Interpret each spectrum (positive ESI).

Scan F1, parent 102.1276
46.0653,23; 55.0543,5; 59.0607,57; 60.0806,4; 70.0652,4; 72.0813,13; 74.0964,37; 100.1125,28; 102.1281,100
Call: Composition C6H16N+; not identified further. This scan alone may not settle the call. tR 15.5 min.

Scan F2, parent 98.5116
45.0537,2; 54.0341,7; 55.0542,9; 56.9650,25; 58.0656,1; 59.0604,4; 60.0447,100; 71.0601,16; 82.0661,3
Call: Formula: undetermined. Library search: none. tR 15.8 min.

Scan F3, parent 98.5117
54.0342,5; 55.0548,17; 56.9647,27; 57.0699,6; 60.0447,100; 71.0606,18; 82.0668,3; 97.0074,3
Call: Formula: undetermined. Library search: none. tR 15.8 min.

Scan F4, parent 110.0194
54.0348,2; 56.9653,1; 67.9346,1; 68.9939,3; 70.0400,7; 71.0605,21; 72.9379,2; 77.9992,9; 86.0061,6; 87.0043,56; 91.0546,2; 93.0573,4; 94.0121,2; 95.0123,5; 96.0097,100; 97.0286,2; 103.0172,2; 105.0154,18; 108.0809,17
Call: Probably not a sample metabolite as such: magnesium adduct ion, MgC2H4N3O+. This scan alone may not settle the call. tR 15.8 min.

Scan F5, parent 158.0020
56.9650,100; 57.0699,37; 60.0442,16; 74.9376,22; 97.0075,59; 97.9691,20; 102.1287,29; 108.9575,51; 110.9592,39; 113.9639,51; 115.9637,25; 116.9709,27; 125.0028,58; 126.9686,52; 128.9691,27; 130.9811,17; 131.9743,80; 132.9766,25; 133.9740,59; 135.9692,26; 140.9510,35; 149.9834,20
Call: Likely inorganic or metal-containing ion. tR 16.0 min.

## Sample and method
Organism or sample type: Taonia atomaria
MS platform: LCMS-qTOF
Preparation in this study: Algal surface extracted for 5 seconds with methanol; analysed by LC-qTOF mass spectrometry.
Material: algal surface extract
Extract: methanol, 5 s surface rinse
Dataset: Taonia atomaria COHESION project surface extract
Tags: Seaweed, Surface, Brown algae, Surface metabolites
